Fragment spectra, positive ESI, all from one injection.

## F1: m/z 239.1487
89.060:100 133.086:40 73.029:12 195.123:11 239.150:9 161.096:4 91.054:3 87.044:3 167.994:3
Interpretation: [M+H]+ of C10H22O6, probably pentaethylene glycol, OCCOCCOCCOCCOCCO. Class: Organooxygen compounds. RT 3.1 min.
Fragment ions: 73.029 C3H5O2+ | 89.060 C4H9O2+ | 133.086 C6H13O3+ | 195.123 C8H19O5+ loss of C2H4O | 239.150 C10H23O6+ precursor
Ranked candidates for C10H22O6 [M+H]+: pentaethylene glycol, OCCOCCOCCOCCOCCO, p=86% | other, p=14%

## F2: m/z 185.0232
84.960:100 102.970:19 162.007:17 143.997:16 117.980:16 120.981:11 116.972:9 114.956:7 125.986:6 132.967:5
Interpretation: Reads as calcium adduct ion (CaC5H9N2O3+). RT 3.2 min.

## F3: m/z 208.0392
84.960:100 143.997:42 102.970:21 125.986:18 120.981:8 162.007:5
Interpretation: Reads as calcium adduct ion (CaC7H10N3O2+). RT 3.2 min.

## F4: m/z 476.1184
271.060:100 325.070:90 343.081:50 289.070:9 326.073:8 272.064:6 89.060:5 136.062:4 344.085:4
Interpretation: Ion formula probably C22H22NO11+. RT 3.2 min.
Fragment ions: 89.060 C4H9O2+ | 271.060 C15H11O5+ | 289.070 C15H13O6+ | 325.070 C18H13O6+ | 343.081 C18H15O7+

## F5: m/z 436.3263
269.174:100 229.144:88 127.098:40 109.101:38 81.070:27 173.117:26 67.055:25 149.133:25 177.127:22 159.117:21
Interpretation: Ion C22H46NO7+, likely [M+NH4]+ of C22H42O7; structure open. RT 3.2 min.
Fragment ions: 67.055 C5H7+ | 81.070 C6H9+ | 109.101 C8H13+ | 149.133 C11H17+ | 159.117 C12H15+ | 173.117 C9H17O3+ | 177.127 C12H17O+ | 229.144 C12H21O4+

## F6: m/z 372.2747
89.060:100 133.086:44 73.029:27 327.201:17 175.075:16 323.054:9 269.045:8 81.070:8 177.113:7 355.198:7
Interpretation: Ion formula probably C20H38NO5+. RT 3.2 min.
Fragment ions: 73.029 C3H5O2+ | 81.070 C6H9+ | 175.075 C11H11O2+

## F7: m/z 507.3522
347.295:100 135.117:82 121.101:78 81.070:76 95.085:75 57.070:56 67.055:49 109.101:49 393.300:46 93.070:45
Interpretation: Low-mass fragments fit 135.117 C10H15+, 121.101 C9H13+, 109.101 C8H13+, 95.085 C7H11+, 93.070 C7H9+, 81.070 C6H9+, 67.055 C5H7+, 57.070 C4H9+. Tentative formulas, best first: C26H51O9+ (100% of fragment height). RT 3.2 min.

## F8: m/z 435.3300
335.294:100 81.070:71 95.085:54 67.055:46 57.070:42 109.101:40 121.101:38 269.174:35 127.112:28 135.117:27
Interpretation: Low-mass fragments fit 135.117 C10H15+, 121.101 C9H13+, 109.101 C8H13+, 95.085 C7H11+, 81.070 C6H9+, 67.055 C5H7+, 57.070 C4H9+. Tentative formulas, best first: C23H47O7+ (95% of fragment height). RT 3.2 min.

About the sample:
Source given for the study: environmental samples
Mass spectrometer: Q Exactive
Preparation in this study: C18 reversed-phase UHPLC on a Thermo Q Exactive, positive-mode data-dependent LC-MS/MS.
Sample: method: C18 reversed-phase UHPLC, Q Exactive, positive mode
Dataset: EMP 500 Metabolomics
